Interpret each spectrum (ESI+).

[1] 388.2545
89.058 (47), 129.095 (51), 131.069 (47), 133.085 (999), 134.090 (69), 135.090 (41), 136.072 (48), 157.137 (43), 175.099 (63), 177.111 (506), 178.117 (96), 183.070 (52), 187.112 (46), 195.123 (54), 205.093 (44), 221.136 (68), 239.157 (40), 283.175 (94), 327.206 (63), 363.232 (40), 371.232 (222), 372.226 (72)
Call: Likely Octaethylene glycol, OCCOCCOCCOCCOCCOCCOCCOCCO (C16H34O9, [M+NH4]+). Likely class: Organooxygen compounds. tR 3.0 min.
Peak assignments: 89.058 C4H9O2+; 131.069 C6H11O3+; 133.085 C6H13O3+; 177.111 C8H17O4+; 187.112 C13H15O+; 195.123 C8H19O5+; 283.175 C12H27O7+
Possible structures for C16H34O9 [M+NH4]+ (probability): Octaethylene glycol, OCCOCCOCCOCCOCCOCCOCCOCCO, p=0.86; other, p=0.14

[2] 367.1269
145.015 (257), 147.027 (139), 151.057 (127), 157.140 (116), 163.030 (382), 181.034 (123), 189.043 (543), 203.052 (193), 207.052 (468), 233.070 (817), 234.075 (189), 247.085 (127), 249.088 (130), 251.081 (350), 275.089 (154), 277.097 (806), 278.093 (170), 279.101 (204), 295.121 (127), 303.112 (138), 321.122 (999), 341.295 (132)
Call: Best ion formula, uncertain: C20H19N2O5+. tR 2.0 min.
Peak assignments: 233.070 C15H9N2O+; 247.085 C16H11N2O+; 249.088 C12H13N2O4+; 251.081 C15H11N2O2+; 275.089 C15H15O5+ loss of C5H4N2; 277.097 C17H13N2O2+ loss of C3H6O3; 303.112 C19H15N2O2+ loss of CH2O2 + H2O; 321.122 C19H17N2O3+ loss of CH2O2

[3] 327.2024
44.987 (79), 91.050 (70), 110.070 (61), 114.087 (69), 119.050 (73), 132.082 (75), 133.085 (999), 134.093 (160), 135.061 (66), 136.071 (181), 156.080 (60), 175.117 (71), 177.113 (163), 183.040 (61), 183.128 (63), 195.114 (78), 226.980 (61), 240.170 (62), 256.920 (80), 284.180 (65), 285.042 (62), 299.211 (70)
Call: [M+H]+ of C14H30O8; best candidate, uncertain: heptaethylene glycol, OCCOCCOCCOCCOCCOCCOCCO. A better scan would help confirm this. tR 2.7 min.
Peak assignments: 133.085 C6H13O3+; 177.113 C8H17O4+
Possible structures for C14H30O8 [M+H]+ (probability): heptaethylene glycol, OCCOCCOCCOCCOCCOCCOCCO, p=0.54; CCOC(O)COCCOCCOCCOCCOCCO, p=0.04; other, p=0.42

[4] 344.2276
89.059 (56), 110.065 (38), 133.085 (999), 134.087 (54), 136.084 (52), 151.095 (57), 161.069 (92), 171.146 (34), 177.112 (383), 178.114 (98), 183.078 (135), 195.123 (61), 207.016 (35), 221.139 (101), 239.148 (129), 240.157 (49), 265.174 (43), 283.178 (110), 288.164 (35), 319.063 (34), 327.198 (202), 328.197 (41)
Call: [M+NH4]+ of C14H30O8; best candidate, uncertain: heptaethylene glycol, OCCOCCOCCOCCOCCOCCOCCO. Likely class: Organooxygen compounds. tR 2.7 min.
Peak assignments: 89.059 C4H9O2+; 133.085 C6H13O3+; 151.095 C6H15O4+; 177.112 C8H17O4+; 195.123 C8H19O5+; 239.148 C10H23O6+; 240.157 C13H22NO3+; 327.198 C14H31O8+ loss of NH3; 328.197 C13H30NO8+ loss of CH4
Possible structures for C14H30O8 [M+NH4]+ (probability): heptaethylene glycol, OCCOCCOCCOCCOCCOCCOCCO, p=0.58; other, p=0.42

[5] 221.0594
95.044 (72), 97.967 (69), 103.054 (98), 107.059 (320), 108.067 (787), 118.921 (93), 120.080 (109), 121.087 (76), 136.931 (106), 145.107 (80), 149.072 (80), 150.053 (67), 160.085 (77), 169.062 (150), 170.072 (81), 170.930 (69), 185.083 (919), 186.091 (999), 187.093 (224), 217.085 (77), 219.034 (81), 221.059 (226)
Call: Likely formula C10H9ClN4 ([M+H]+, ion C10H10ClN4+). tR 0.7 min.
Peak assignments: 103.054 C8H7+; 107.059 C6H7N2+; 120.080 C8H10N+; 160.085 C9H10N3+ loss of CClN; 170.072 C10H8N3+ loss of H2ClN; 185.083 C10H9N4+ loss of HCl; 221.059 C10H10ClN4+ precursor
Possible structures for C10H9ClN4 [M+H]+ (probability): 4-N-(6-chloropyridazin-3-yl)benzene-1,4-diamine, Nc1ccc(Nc2ccc(Cl)nn2)cc1, p=0.22; other, p=0.78

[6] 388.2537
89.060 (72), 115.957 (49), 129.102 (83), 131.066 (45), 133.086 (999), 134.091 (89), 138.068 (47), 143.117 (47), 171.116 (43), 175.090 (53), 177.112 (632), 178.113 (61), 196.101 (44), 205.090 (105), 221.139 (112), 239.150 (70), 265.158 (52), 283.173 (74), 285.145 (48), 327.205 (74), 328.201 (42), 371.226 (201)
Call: Likely Octaethylene glycol, OCCOCCOCCOCCOCCOCCOCCOCCO (C16H34O9, [M+NH4]+). A better scan would help confirm this. tR 3.0 min.
Peak assignments: 89.060 C4H9O2+; 133.086 C6H13O3+; 171.116 C13H15+; 177.112 C8H17O4+; 239.150 C10H23O6+; 283.173 C12H27O7+; 371.226 C16H35O9+ loss of NH3
Possible structures for C16H34O9 [M+NH4]+ (probability): Octaethylene glycol, OCCOCCOCCOCCOCCOCCOCCOCCO, p=0.79; other, p=0.21

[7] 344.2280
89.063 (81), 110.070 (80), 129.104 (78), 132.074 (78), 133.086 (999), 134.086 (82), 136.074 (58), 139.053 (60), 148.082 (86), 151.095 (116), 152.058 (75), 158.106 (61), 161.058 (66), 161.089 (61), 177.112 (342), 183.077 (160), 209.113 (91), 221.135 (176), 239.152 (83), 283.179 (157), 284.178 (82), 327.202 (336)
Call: [M+NH4]+ of C14H30O8; best candidate, uncertain: heptaethylene glycol, OCCOCCOCCOCCOCCOCCOCCO. A better scan would help confirm this. tR 2.7 min.
Peak assignments: 133.086 C6H13O3+; 139.053 C11H7+; 151.095 C6H15O4+; 177.112 C8H17O4+; 327.202 C14H31O8+ loss of NH3
Possible structures for C14H30O8 [M+NH4]+ (probability): heptaethylene glycol, OCCOCCOCCOCCOCCOCCOCCO, p=0.54; other, p=0.46

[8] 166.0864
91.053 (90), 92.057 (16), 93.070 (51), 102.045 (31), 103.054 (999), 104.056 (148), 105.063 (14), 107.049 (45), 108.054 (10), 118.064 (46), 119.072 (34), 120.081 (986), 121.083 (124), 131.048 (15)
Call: [M+H]+ of C9H11NO2; best candidate, uncertain: Phenylalanine, NC(Cc1ccccc1)C(=O)O. tR 0.5 min.
Peak assignments: 91.053 C7H7+ loss of C2H5NO2; 93.070 C7H9+ loss of C2H3NO2; 103.054 C8H7+ loss of CH5NO2; 107.049 C7H7O+ loss of C2H5NO; 118.064 C8H8N+ loss of CH4O2; 120.081 C8H10N+ loss of CH2O2
Possible structures for C9H11NO2 [M+H]+ (probability): Phenylalanine, NC(Cc1ccccc1)C(=O)O, p=0.67; other, p=0.33

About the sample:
Source: Homo sapiens
MS platform: maXis
Method: aqueous extract, maXis
Material: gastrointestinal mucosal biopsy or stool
Title: Human dataset
Accession: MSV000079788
